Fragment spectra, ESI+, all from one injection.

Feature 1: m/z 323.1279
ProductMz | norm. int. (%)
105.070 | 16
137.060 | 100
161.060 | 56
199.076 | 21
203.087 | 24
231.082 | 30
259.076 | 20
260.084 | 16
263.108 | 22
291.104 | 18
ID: Small ions: 105.070 C8H9+. Eluted at 362 s.

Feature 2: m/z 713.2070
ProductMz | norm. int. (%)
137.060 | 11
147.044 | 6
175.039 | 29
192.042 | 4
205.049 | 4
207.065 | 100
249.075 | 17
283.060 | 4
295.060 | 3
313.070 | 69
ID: Ranked ion formulas (unconfirmed): C35H37O16+ 0.81. The first would be C35H36O16 as [M+H]+. Under C35H37O16+: assigned ions: 313.070 C17H13O6+, 249.075 C13H13O5+, 207.065 C11H11O4+, 175.039 C10H7O3+, 147.044 C9H7O2+, 137.060 C8H9O2+. Eluted at 363 s.

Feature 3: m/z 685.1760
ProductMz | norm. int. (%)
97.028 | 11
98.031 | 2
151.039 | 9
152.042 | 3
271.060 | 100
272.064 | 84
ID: Small ions: 97.028 C5H5O2+. Ranked ion formulas (unconfirmed): C32H30N4NaO12+ 0.11. Eluted at 350 s.

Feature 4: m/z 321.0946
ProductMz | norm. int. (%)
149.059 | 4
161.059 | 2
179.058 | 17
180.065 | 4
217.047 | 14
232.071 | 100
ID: Likely formula C14H18O7 ([M+Na]+, ion C14H18NaO7+). This ion alone may not settle the call. Confidence 0.89. Eluted at 262 s.
Annotated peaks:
- 217.047 C10H10NaO4+
- 232.071 C11H13NaO4+•

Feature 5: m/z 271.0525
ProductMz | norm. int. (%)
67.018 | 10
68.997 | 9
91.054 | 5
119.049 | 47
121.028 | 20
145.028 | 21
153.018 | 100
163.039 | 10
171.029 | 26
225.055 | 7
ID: Small ions: 171.029 C7H7O5+, 91.054 C7H7+, 67.018 C4H3O+. Eluted at 331 s.

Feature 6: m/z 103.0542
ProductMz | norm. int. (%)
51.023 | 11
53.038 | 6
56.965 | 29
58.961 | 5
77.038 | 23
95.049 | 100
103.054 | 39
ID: The ion is C8H7+. Some main peaks are unassigned, so the spectrum may be mixed. Eluted at 299 s.

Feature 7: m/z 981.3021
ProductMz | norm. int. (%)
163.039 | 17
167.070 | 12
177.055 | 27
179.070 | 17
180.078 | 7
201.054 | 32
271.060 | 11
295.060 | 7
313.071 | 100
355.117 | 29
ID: Tentative composition C48H53O22+. Confidence 0.69. Eluted at 359 s.
Annotated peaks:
- 163.039 C9H7O3+
- 167.070 C9H11O3+
- 177.055 C10H9O3+
- 179.070 C10H11O3+
- 201.054 C12H9O3+
- 271.060 C15H11O5+
- 295.060 C17H11O5+
- 313.071 C17H13O6+
- 355.117 C20H19O6+

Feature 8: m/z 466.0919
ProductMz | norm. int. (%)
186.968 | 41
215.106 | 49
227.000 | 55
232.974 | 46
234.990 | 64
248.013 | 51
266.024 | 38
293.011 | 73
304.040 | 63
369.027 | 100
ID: Ranked ion formulas (unconfirmed): C19H20N3O9S+ 0.69. The first would be C19H19N3O9S as [M+H]+. Under C19H20N3O9S+: fragment formulas: 369.027 C15H13O9S+, 304.040 C9H10N3O9+, 293.011 C13H9O6S+, 234.990 C7H7O7S+, 232.974 C7H5O7S+, 227.000 C9H7O5S+, 215.106 C14H15O2+. Eluted at 265 s.

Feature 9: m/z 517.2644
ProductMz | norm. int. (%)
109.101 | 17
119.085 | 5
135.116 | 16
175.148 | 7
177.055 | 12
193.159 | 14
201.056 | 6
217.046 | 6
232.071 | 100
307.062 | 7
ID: Neutral losses: C12H20O10 to 193.159. Small ions: 135.116 C10H15+, 119.085 C9H11+, 109.101 C8H13+. Eluted at 367 s.

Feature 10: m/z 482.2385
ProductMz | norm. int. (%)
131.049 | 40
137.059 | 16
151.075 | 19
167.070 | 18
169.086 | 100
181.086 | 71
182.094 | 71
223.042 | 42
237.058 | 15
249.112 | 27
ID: Small ions: 169.086 C9H13O3+, 151.075 C9H11O2+. Eluted at 351 s.

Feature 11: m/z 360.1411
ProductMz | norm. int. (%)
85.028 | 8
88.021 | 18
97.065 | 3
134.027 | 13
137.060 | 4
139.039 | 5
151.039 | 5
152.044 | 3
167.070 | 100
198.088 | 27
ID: Neutral losses: C6H10O5 to 198.088. Small ions: 167.070 C9H11O3+, 139.039 C7H7O3+, 85.028 C4H5O2+. Ranked ion formulas (unconfirmed): C15H26N3O3S2+ 0.22. Eluted at 312 s.

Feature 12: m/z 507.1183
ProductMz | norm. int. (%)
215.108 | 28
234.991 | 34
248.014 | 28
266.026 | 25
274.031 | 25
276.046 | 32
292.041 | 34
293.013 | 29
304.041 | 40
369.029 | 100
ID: Unassigned. Eluted at 265 s.

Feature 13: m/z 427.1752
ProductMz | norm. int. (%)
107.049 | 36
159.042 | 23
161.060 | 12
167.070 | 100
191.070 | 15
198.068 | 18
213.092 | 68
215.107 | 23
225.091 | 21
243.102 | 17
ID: Tentative composition C24H27O7+. Confidence 0.82. Eluted at 350 s.
Annotated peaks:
- 107.049 C7H7O+
- 161.060 C10H9O2+
- 167.070 C9H11O3+
- 191.070 C11H11O3+
- 198.068 C13H10O2+•

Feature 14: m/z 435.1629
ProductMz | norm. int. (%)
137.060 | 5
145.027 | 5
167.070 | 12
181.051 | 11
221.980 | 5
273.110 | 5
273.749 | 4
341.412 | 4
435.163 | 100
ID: Likely formula C20H28O9 ([M+Na]+, ion C20H28NaO9+). This ion alone may not settle the call. Confidence 0.82. Eluted at 333 s.
Annotated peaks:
- 137.060 C8H9O2+
- 167.070 C9H11O3+
- 273.110 C16H17O4+
- 435.163 precursor

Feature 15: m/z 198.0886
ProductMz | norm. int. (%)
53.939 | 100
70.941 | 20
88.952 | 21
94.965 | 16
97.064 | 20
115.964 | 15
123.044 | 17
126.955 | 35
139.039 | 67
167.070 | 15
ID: Small ions: 139.039 C7H7O3+, 123.044 C7H7O2+, 97.064 C6H9O+. Eluted at 311 s.

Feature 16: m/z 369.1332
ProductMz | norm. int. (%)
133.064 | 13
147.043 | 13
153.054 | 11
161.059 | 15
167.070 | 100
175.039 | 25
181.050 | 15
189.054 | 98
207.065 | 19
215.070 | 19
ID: Tentative composition C21H21O6+. Confidence 0.61. Eluted at 322 s.
Annotated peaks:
- 133.064 C9H9O+
- 147.043 C9H7O2+
- 153.054 C8H9O3+
- 161.059 C10H9O2+
- 167.070 C9H11O3+
- 175.039 C10H7O3+
- 181.050 C9H9O4+
- 189.054 C11H9O3+
- 207.065 C11H11O4+
- 215.070 C13H11O3+

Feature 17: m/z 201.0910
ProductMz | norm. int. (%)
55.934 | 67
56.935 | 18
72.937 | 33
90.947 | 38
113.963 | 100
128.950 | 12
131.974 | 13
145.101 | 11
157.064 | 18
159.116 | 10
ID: Tentative composition C13H13O2+. This ion alone may not settle the call. Some main peaks are unassigned, so the spectrum may be mixed. Eluted at 359 s.

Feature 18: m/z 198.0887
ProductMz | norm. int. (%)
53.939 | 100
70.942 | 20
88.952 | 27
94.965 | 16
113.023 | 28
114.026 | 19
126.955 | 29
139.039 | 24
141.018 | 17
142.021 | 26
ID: Small ions: 141.018 C6H5O4+, 139.039 C7H7O3+, 113.023 C5H5O3+. Eluted at 336 s.

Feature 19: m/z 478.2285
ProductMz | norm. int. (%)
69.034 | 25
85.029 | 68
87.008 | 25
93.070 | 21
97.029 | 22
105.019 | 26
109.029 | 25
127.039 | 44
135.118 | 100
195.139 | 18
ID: Likely formula C21H32O11 ([M+NH4]+, ion C21H36NO11+). Confidence 0.99. Eluted at 369 s.
Annotated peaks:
- 69.034 C4H5O+
- 85.029 C4H5O2+
- 87.008 C3H3O3+
- 93.070 C7H9+
- 97.029 C5H5O2+
- 105.019 C3H5O4+
- 109.029 C6H5O2+
- 127.039 C6H7O3+
Structure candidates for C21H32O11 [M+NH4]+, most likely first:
- CCC=CCC1C(CC(=O)O)CCC1OC1OC(COC(=O)CC(=O)O)C(O)C(O)C1O (in silico): 0.12
- something else: 0.88

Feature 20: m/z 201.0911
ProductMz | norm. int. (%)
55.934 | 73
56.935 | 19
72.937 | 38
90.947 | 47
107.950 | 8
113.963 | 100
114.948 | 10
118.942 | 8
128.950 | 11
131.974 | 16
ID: The ion is C13H13O2+. This ion alone may not settle the call. Some main peaks are unassigned, so the spectrum may be mixed. Eluted at 303 s.

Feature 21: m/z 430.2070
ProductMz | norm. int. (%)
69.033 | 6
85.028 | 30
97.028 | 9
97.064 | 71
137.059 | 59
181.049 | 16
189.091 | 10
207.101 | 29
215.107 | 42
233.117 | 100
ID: Likely formula C20H28O9 ([M+NH4]+, ion C20H32NO9+). Confidence 0.89. Eluted at 319 s.
Annotated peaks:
- 69.033 C4H5O+
- 85.028 C4H5O2+
- 97.028 C5H5O2+
- 97.064 C6H9O+
- 137.059 C8H9O2+
- 181.049 C9H9O4+
- 189.091 C12H13O2+
- 207.101 C12H15O3+
- 215.107 C14H15O2+
- 233.117 C14H17O3+

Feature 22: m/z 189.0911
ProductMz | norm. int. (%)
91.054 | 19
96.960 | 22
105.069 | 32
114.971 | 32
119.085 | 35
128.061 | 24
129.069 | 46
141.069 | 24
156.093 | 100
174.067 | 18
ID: The ion is C12H13O2+. Confidence 0.97. Eluted at 272 s.
Annotated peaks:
- 91.054 C7H7+ (loss of C5H6O2)
- 105.069 C8H9+ (loss of C4H4O2)
- 119.085 C9H11+ (loss of C3H2O2)
- 128.061 C10H8+•
- 129.069 C10H9+ (loss of C2H4O2)
- 141.069 C11H9+ (loss of CH4O2)
- 174.067 C11H10O2+•

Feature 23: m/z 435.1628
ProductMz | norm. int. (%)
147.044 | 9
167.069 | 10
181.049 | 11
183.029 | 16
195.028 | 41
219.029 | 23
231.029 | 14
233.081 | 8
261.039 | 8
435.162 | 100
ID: Unknown. Eluted at 265 s.

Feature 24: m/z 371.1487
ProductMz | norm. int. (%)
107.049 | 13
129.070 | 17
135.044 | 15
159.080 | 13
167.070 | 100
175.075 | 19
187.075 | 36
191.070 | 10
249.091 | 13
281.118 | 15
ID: Tentative composition C21H23O6+. Confidence 0.78. Eluted at 313 s.
Annotated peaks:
- 107.049 C7H7O+
- 129.070 C10H9+
- 135.044 C8H7O2+
- 159.080 C11H11O+
- 167.070 C9H11O3+
- 175.075 C11H11O2+
- 187.075 C12H11O2+
- 191.070 C11H11O3+

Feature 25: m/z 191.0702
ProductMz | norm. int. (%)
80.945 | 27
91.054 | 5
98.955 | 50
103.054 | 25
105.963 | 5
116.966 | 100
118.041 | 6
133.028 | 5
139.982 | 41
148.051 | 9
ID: Tentative composition C11H11O3+. Some main peaks are unassigned, so the spectrum may be mixed. Eluted at 276 s.

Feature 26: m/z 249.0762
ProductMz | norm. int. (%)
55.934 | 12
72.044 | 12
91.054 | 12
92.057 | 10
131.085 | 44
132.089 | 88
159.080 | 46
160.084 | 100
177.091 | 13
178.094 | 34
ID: Small ions: 131.085 C10H11+, 91.054 C7H7+, 72.044 C3H6NO+. Eluted at 288 s.

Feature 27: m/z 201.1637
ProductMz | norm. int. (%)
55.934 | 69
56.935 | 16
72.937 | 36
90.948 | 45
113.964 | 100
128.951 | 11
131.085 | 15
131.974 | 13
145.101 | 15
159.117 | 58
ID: Tentative composition C15H21+. Some main peaks are unassigned, so the spectrum may be mixed. Eluted at 315 s.

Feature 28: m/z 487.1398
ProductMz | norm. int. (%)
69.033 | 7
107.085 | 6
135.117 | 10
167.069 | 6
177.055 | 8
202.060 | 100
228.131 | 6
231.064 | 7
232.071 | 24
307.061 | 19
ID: Small ions: 107.085 C8H11+, 69.033 C4H5O+. Eluted at 354 s.

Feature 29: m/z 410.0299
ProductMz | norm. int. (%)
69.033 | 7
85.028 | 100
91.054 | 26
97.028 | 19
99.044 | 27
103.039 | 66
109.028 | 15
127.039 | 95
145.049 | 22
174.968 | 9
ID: Small ions: 145.049 C6H9O4+, 127.039 C6H7O3+, 109.028 C6H5O2+, 103.039 C4H7O3+, 99.044 C5H7O2+, 97.028 C5H5O2+, 91.054 C7H7+, 85.028 C4H5O2+, 69.033 C4H5O+. Possible markers: 91.054 (benzyl or tropylium). Ranked ion formulas (unconfirmed): C15H12N3O9S+ 0.18. Eluted at 282 s.

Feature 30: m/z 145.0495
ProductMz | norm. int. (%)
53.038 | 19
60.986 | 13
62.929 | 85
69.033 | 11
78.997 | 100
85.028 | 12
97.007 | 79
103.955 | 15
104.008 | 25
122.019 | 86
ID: Tentative composition C6H9O4+. Some main peaks are unassigned, so the spectrum may be mixed. Eluted at 297 s.

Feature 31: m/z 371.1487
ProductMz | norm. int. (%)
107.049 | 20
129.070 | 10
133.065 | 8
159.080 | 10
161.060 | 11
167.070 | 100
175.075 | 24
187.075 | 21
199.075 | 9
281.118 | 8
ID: Tentative composition C21H23O6+. Confidence 0.88. Eluted at 357 s.
Annotated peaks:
- 107.049 C7H7O+
- 129.070 C10H9+
- 133.065 C9H9O+
- 159.080 C11H11O+
- 161.060 C10H9O2+
- 167.070 C9H11O3+
- 175.075 C11H11O2+
- 187.075 C12H11O2+
- 199.075 C13H11O2+
Structure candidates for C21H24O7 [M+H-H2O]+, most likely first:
- Simulanol, COc1cc(C2Oc3c(OC)cc(C=CCO)cc3C2CO)cc(OC)c1O: 0.20
- something else: 0.80

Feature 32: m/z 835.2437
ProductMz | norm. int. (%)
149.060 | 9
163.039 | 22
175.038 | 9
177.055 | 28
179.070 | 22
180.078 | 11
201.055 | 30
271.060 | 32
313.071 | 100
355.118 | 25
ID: Unassigned. Eluted at 366 s.

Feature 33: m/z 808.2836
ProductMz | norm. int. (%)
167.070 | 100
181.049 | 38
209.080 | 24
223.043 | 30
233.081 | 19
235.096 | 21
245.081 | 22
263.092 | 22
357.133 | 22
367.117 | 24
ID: Small ions: 167.070 C9H11O3+. Eluted at 316 s.

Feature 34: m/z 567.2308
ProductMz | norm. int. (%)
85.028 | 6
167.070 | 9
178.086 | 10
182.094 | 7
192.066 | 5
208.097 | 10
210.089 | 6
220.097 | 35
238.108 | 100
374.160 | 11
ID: Small ions: 167.070 C9H11O3+, 85.028 C4H5O2+. Eluted at 323 s.

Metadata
Species: Piper nigrum
Study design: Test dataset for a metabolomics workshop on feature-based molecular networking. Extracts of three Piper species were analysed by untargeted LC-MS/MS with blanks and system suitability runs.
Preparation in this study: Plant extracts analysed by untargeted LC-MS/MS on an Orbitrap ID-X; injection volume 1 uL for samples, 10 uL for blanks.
This injection: method: Orbitrap ID-X, LC-MS/MS
Title: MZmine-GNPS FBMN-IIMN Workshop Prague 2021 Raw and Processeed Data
